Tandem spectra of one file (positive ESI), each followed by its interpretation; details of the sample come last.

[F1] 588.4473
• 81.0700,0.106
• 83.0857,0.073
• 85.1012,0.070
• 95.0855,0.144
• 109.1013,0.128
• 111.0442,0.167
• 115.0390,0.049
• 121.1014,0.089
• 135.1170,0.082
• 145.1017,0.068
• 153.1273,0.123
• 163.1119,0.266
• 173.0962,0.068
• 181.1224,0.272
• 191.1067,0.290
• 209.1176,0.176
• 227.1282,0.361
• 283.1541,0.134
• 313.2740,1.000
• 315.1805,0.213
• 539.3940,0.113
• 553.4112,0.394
Tentatively CCCCCCCCCCCC(=O)OCC(COC(=O)CCCCCCCCCCC)OC(=O)CCC(=O)OC or a related isomer (C32H58O8, [M+NH4]+). RT = 701 s.
Peaks: 81.0700 = C6H9+; 83.0857 = C6H11+; 85.1012 = C6H13+; 95.0855 = C7H11+; 109.1013 = C8H13+; 111.0442 = C6H7O2+; 115.0390 = C5H7O3+; 135.1170 = C10H15+; 145.1017 = C11H13+; 153.1273 = C10H17O+; 163.1119 = C11H15O+; 173.0962 = C12H13O+; 181.1224 = C11H17O2+; 191.1067 = C12H15O2+; 209.1176 = C12H17O3+; 227.1282 = C12H19O4+; 283.1541 = C15H23O5+; 313.2740 = C19H37O3+; 315.1805 = C16H27O6+; 539.3940 = C31H55O7+ loss of CH7NO; 553.4112 = C32H57O7+ loss of H2O + NH3

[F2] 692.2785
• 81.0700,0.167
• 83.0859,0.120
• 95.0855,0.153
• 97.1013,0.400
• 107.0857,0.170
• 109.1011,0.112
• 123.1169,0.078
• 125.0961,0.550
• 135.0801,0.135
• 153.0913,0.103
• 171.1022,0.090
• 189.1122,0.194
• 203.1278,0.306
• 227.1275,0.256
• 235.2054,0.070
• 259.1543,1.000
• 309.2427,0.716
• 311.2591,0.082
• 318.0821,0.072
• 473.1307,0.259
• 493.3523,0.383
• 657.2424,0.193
Precursor loses H2O + NH3 to 657.2424. Fragments with one fitting formula: 171.1022 C9H15O3+, 153.0913 C9H13O2+, 135.0801 C9H11O+, 125.0961 C8H13O+, 123.1169 C9H15+, 109.1011 C8H13+, 107.0857 C8H11+, 97.1013 C7H13+, 95.0855 C7H11+, 83.0859 C6H11+, 81.0700 C6H9+. Formula candidates: C34H43N3NaO11+ (94% of fragment height). RT = 691 s

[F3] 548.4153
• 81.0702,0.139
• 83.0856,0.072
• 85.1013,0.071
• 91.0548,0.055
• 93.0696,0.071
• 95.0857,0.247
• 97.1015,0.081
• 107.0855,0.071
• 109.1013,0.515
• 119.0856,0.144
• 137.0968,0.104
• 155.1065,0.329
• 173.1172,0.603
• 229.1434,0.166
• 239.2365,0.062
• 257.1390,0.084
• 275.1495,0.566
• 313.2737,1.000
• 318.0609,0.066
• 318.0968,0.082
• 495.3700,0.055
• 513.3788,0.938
Ion formula probably C29H58NO8+. This ion alone may not settle the call. RT = 675 s.
Peaks: 81.0702 = C6H9+; 83.0856 = C6H11+; 85.1013 = C6H13+; 91.0548 = C7H7+; 93.0696 = C7H9+; 95.0857 = C7H11+; 97.1015 = C7H13+; 107.0855 = C8H11+; 109.1013 = C8H13+; 119.0856 = C9H11+; 137.0968 = C9H13O+; 155.1065 = C9H15O2+; 173.1172 = C9H17O3+; 229.1434 = C12H21O4+; 239.2365 = C16H31O+; 257.1390 = C13H21O5+; 275.1495 = C13H23O6+; 313.2737 = C19H37O3+; 495.3700 = C29H51O6+ loss of 2 H2O + NH3; 513.3788 = C29H53O7+ loss of H2O + NH3

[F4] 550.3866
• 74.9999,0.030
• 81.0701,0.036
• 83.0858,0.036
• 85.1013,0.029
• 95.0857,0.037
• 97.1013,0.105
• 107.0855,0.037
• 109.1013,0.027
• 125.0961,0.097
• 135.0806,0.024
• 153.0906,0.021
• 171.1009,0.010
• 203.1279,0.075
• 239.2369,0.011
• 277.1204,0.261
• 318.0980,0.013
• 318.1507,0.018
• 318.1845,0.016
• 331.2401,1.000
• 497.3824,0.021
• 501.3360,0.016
Formula candidates: C28H57NO7P+ (89% of fragment height). If right, neutral C28H56NO7P, [M+H]+. Assuming C28H57NO7P+: peaks explained: 331.2401 C18H36O3P+, 277.1204 C12H22O5P+, 203.1279 C10H19O4+, 125.0961 C8H13O+, 97.1013 C7H13+. RT = 761 s

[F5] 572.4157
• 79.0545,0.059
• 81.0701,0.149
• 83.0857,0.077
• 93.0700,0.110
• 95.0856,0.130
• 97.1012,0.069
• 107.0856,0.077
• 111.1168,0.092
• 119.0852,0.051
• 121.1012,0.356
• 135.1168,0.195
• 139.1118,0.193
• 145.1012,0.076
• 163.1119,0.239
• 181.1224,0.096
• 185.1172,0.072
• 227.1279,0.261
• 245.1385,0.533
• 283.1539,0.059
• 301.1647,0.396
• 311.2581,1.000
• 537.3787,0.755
Ion formula probably C31H58NO8+. RT = 660 s.
Peaks: 79.0545 = C6H7+; 81.0701 = C6H9+; 83.0857 = C6H11+; 93.0700 = C7H9+; 95.0856 = C7H11+; 97.1012 = C7H13+; 107.0856 = C8H11+; 111.1168 = C8H15+; 119.0852 = C9H11+; 135.1168 = C10H15+; 139.1118 = C9H15O+; 145.1012 = C11H13+; 163.1119 = C11H15O+; 181.1224 = C11H17O2+; 185.1172 = C10H17O3+; 227.1279 = C12H19O4+; 245.1385 = C12H21O5+; 283.1539 = C15H23O5+; 301.1647 = C15H25O6+; 311.2581 = C19H35O3+; 537.3787 = C31H53O7+ loss of H2O + NH3

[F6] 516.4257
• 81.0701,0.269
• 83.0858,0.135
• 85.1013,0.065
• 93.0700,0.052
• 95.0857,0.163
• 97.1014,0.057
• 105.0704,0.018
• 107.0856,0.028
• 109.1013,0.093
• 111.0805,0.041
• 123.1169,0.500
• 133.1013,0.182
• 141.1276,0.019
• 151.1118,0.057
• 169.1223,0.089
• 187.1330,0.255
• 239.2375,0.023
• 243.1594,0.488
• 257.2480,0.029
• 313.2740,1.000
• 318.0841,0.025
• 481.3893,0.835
Ion formula probably C29H58NO6+. RT = 707 s.
Peaks: 81.0701 = C6H9+; 83.0858 = C6H11+; 85.1013 = C6H13+; 93.0700 = C7H9+; 95.0857 = C7H11+; 97.1014 = C7H13+; 109.1013 = C8H13+; 111.0805 = C7H11O+; 123.1169 = C9H15+; 133.1013 = C10H13+; 151.1118 = C10H15O+; 169.1223 = C10H17O2+; 187.1330 = C10H19O3+; 243.1594 = C13H23O4+; 313.2740 = C19H37O3+; 481.3893 = C29H53O5+ loss of H2O + NH3

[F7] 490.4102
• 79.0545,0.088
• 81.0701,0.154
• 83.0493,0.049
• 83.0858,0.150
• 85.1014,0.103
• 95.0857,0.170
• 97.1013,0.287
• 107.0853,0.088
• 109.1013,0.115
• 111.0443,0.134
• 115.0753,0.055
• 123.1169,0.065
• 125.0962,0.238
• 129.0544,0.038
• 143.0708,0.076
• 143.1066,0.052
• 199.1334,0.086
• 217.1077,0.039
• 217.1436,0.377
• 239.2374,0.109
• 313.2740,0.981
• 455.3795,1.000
The ion is C27H56NO6+. Class: Glycerolipids. RT = 689 s.
Peaks: 79.0545 = C6H7+; 81.0701 = C6H9+; 83.0493 = C5H7O+; 83.0858 = C6H11+; 85.1014 = C6H13+; 95.0857 = C7H11+; 97.1013 = C7H13+; 107.0853 = C8H11+; 109.1013 = C8H13+; 111.0443 = C6H7O2+; 115.0753 = C6H11O2+; 123.1169 = C9H15+; 125.0962 = C8H13O+; 143.0708 = C7H11O3+; 143.1066 = C8H15O2+; 199.1334 = C11H19O3+; 217.1436 = C11H21O4+; 239.2374 = C16H31O+; 313.2740 = C19H37O3+

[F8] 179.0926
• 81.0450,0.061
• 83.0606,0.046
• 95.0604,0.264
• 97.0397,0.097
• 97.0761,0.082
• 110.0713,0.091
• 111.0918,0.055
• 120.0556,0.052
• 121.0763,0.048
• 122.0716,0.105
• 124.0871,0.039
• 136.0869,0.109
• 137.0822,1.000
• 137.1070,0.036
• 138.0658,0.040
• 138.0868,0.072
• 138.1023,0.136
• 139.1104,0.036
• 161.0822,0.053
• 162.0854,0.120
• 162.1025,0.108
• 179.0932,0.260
Ion C8H11N4O+, likely [M+H]+ of C8H10N4O; structure open. RT = 761 s.
Peaks: 81.0450 = C4H5N2+ loss of C4H6N2O; 83.0606 = C4H7N2+ loss of C4H4N2O; 95.0604 = C5H7N2+ loss of C3H4N2O; 97.0397 = C4H5N2O+ loss of C4H6N2; 97.0761 = C5H9N2+ loss of C3H2N2O; 110.0713 = C5H8N3+ loss of C3H3NO; 111.0918 = C6H11N2+ loss of C2N2O; 120.0556 = C6H6N3+ loss of C2H5NO; 121.0763 = C7H9N2+ loss of CH2N2O; 122.0716 = C6H8N3+ loss of C2H3NO; 136.0869 = C7H10N3+ loss of HNCO; 137.0822 = C6H9N4+ loss of C2H2O; 161.0822 = C8H9N4+ loss of H2O; 179.0932 = precursor

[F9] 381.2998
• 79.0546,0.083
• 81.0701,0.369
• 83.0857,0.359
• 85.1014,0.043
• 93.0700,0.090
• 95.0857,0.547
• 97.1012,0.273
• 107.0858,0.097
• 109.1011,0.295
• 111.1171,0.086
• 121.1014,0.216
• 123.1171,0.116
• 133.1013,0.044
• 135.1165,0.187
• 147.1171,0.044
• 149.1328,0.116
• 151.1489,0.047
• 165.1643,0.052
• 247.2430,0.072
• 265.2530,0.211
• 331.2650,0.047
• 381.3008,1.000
Ion formula probably C23H41O4+. RT = 663 s.
Peaks: 79.0546 = C6H7+; 81.0701 = C6H9+; 83.0857 = C6H11+; 85.1014 = C6H13+; 93.0700 = C7H9+; 95.0857 = C7H11+; 97.1012 = C7H13+; 107.0858 = C8H11+; 109.1011 = C8H13+; 111.1171 = C8H15+; 123.1171 = C9H15+; 133.1013 = C10H13+; 135.1165 = C10H15+; 147.1171 = C11H15+; 149.1328 = C11H17+; 151.1489 = C11H19+; 165.1643 = C12H21+; 247.2430 = C18H31+; 265.2530 = C18H33O+; 381.3008 = precursor

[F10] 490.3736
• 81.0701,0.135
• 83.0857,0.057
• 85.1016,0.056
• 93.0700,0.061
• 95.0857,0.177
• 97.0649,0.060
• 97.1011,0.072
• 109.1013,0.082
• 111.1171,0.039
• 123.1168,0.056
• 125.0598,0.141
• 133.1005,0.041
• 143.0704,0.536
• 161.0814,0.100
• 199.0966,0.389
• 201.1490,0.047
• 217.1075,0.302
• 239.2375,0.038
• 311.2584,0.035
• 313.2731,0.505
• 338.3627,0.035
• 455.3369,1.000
Tentatively CCCCCCCCCCCC(=O)OC(CO)COC(=O)CCCCCCCC(=O)OCC or a related isomer (C26H48O7, [M+NH4]+). Class: Glycerolipids. RT = 672 s.
Peaks: 81.0701 = C6H9+; 83.0857 = C6H11+; 85.1016 = C6H13+; 93.0700 = C7H9+; 95.0857 = C7H11+; 97.0649 = C6H9O+; 97.1011 = C7H13+; 109.1013 = C8H13+; 123.1168 = C9H15+; 125.0598 = C7H9O2+; 133.1005 = C10H13+; 143.0704 = C7H11O3+; 161.0814 = C7H13O4+; 199.0966 = C10H15O4+; 201.1490 = C11H21O3+; 217.1075 = C10H17O5+; 313.2731 = C19H37O3+; 455.3369 = C26H47O6+ loss of H2O + NH3

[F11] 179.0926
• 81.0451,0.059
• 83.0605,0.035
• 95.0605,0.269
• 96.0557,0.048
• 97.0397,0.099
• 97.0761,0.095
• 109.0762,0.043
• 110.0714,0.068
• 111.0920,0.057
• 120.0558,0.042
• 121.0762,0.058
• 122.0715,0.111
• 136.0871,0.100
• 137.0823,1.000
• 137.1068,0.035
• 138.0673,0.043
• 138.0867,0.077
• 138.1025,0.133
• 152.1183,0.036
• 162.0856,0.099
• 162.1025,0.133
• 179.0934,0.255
Ion C8H11N4O+, likely [M+H]+ of C8H10N4O; structure open. RT = 792 s.
Peaks: 81.0451 = C4H5N2+ loss of C4H6N2O; 95.0605 = C5H7N2+ loss of C3H4N2O; 96.0557 = C4H6N3+ loss of C4H5NO; 97.0397 = C4H5N2O+ loss of C4H6N2; 97.0761 = C5H9N2+ loss of C3H2N2O; 109.0762 = C6H9N2+ loss of C2H2N2O; 110.0714 = C5H8N3+ loss of C3H3NO; 111.0920 = C6H11N2+ loss of C2N2O; 120.0558 = C6H6N3+ loss of C2H5NO; 121.0762 = C7H9N2+ loss of CH2N2O; 122.0715 = C6H8N3+ loss of C2H3NO; 136.0871 = C7H10N3+ loss of HNCO; 137.0823 = C6H9N4+ loss of C2H2O; 138.0673 = C6H8N3O+ loss of C2H3N; 179.0934 = precursor

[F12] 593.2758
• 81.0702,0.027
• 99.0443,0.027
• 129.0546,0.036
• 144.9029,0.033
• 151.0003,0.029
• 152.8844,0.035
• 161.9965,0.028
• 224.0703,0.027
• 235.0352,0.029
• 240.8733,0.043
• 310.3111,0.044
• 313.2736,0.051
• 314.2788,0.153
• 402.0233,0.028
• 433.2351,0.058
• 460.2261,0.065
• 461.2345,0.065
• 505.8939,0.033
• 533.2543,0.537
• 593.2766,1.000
Precursor loses C2H4O2 to 533.2543, C5H8O4 to 461.2345. Fragments with one fitting formula: 129.0546 C6H9O3+, 99.0443 C5H7O2+, 81.0702 C6H9+. RT = 686 s

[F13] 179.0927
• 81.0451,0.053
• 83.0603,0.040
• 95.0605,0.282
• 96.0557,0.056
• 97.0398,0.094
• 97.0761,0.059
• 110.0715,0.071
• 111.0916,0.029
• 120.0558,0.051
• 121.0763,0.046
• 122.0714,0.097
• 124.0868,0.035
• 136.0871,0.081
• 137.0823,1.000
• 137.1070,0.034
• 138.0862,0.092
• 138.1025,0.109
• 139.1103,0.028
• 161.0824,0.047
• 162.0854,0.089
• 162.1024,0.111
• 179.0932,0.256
Ion C8H11N4O+, likely [M+H]+ of C8H10N4O; structure open. RT = 831 s.
Peaks: 81.0451 = C4H5N2+ loss of C4H6N2O; 95.0605 = C5H7N2+ loss of C3H4N2O; 96.0557 = C4H6N3+ loss of C4H5NO; 97.0398 = C4H5N2O+ loss of C4H6N2; 97.0761 = C5H9N2+ loss of C3H2N2O; 110.0715 = C5H8N3+ loss of C3H3NO; 120.0558 = C6H6N3+ loss of C2H5NO; 121.0763 = C7H9N2+ loss of CH2N2O; 122.0714 = C6H8N3+ loss of C2H3NO; 136.0871 = C7H10N3+ loss of HNCO; 137.0823 = C6H9N4+ loss of C2H2O; 161.0824 = C8H9N4+ loss of H2O; 179.0932 = precursor

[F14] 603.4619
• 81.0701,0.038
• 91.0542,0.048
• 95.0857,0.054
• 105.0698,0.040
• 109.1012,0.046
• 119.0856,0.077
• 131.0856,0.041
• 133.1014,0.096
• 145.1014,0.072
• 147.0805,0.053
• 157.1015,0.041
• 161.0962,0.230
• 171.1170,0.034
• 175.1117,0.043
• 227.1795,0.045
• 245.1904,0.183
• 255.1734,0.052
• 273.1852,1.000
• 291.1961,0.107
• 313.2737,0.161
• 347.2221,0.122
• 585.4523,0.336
Ion formula probably C37H63O6+. RT = 765 s.
Peaks: 91.0542 = C7H7+; 95.0857 = C7H11+; 109.1012 = C8H13+; 119.0856 = C9H11+; 131.0856 = C10H11+; 133.1014 = C10H13+; 145.1014 = C11H13+; 147.0805 = C10H11O+; 157.1015 = C12H13+; 161.0962 = C11H13O+; 175.1117 = C12H15O+; 227.1795 = C17H23+; 245.1904 = C17H25O+; 273.1852 = C18H25O2+; 291.1961 = C18H27O3+; 313.2737 = C19H37O3+; 347.2221 = C21H31O4+; 585.4523 = C37H61O5+ loss of H2O

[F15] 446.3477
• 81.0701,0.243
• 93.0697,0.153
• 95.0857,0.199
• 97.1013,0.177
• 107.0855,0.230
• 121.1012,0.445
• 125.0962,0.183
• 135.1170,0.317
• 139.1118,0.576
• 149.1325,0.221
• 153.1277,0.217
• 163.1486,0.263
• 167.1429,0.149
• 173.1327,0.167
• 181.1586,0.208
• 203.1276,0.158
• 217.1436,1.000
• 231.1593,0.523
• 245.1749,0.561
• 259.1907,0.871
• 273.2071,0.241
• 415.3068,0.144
Ion C24H48NO6+, likely [M+NH4]+ of C24H44O6; structure open. Class: Fatty Acyls. RT = 676 s.
Peaks: 81.0701 = C6H9+; 93.0697 = C7H9+; 95.0857 = C7H11+; 97.1013 = C7H13+; 107.0855 = C8H11+; 125.0962 = C8H13O+; 135.1170 = C10H15+; 139.1118 = C9H15O+; 149.1325 = C11H17+; 153.1277 = C10H17O+; 163.1486 = C12H19+; 167.1429 = C11H19O+; 173.1327 = C13H17+; 181.1586 = C12H21O+; 203.1276 = C10H19O4+; 217.1436 = C11H21O4+; 231.1593 = C12H23O4+; 245.1749 = C13H25O4+; 259.1907 = C14H27O4+; 273.2071 = C15H29O4+; 415.3068 = C23H43O6+ loss of CH5N

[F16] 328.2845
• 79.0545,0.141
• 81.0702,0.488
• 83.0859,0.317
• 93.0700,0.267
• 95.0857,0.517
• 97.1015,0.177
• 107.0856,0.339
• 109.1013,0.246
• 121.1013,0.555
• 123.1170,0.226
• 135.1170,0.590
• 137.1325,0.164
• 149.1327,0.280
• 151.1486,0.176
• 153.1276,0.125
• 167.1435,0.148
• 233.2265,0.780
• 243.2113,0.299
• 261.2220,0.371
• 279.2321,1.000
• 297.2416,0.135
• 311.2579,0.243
Ion C19H38NO3+, likely [M+NH4]+ of C19H34O3; structure open. RT = 664 s.
Peaks: 79.0545 = C6H7+; 81.0702 = C6H9+; 83.0859 = C6H11+; 93.0700 = C7H9+; 95.0857 = C7H11+; 97.1015 = C7H13+; 107.0856 = C8H11+; 109.1013 = C8H13+; 123.1170 = C9H15+; 135.1170 = C10H15+; 137.1325 = C10H17+; 149.1327 = C11H17+; 151.1486 = C11H19+; 153.1276 = C10H17O+; 167.1435 = C11H19O+; 233.2265 = C17H29+ loss of C2H9NO3; 243.2113 = C18H27+ loss of CH11NO3; 261.2220 = C18H29O+ loss of CH9NO2; 279.2321 = C18H31O2+ loss of CH7NO; 311.2579 = C19H35O3+ loss of NH3

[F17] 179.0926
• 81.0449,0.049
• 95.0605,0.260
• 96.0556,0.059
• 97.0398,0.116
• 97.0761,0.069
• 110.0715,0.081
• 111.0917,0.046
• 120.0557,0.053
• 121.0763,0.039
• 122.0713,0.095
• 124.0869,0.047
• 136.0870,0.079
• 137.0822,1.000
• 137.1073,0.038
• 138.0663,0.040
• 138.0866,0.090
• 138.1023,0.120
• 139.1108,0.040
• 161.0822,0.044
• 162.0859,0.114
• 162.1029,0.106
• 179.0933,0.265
Ion C8H11N4O+, likely [M+H]+ of C8H10N4O; structure open. RT = 856 s.
Peaks: 81.0449 = C4H5N2+ loss of C4H6N2O; 95.0605 = C5H7N2+ loss of C3H4N2O; 96.0556 = C4H6N3+ loss of C4H5NO; 97.0398 = C4H5N2O+ loss of C4H6N2; 97.0761 = C5H9N2+ loss of C3H2N2O; 110.0715 = C5H8N3+ loss of C3H3NO; 111.0917 = C6H11N2+ loss of C2N2O; 120.0557 = C6H6N3+ loss of C2H5NO; 122.0713 = C6H8N3+ loss of C2H3NO; 124.0869 = C6H10N3+ loss of C2HNO; 136.0870 = C7H10N3+ loss of HNCO; 137.0822 = C6H9N4+ loss of C2H2O; 138.0663 = C6H8N3O+ loss of C2H3N; 161.0822 = C8H9N4+ loss of H2O; 179.0933 = precursor

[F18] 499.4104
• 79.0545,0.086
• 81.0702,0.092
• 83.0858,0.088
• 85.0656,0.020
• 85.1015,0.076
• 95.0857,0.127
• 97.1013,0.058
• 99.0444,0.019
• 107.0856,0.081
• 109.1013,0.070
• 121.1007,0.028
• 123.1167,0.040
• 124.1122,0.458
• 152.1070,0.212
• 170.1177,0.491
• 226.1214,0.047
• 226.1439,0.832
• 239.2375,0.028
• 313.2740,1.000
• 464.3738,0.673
Ion formula probably C28H55N2O5+. RT = 695 s.
Peaks: 79.0545 = C6H7+; 81.0702 = C6H9+; 83.0858 = C6H11+; 85.1015 = C6H13+; 95.0857 = C7H11+; 97.1013 = C7H13+; 107.0856 = C8H11+; 109.1013 = C8H13+; 123.1167 = C9H15+; 124.1122 = C8H14N+; 152.1070 = C9H14NO+; 170.1177 = C9H16NO2+; 226.1439 = C12H20NO3+; 313.2740 = C19H37O3+; 464.3738 = C28H50NO4+ loss of H2O + NH3

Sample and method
Source given for the study: environmental samples
Preparation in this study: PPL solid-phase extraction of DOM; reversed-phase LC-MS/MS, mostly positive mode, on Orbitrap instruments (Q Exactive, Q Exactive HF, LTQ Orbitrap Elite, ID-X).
Run details: method: laboratory 1; extract: PPL solid-phase extraction; material: algae extract 45% in marine DOM
Study: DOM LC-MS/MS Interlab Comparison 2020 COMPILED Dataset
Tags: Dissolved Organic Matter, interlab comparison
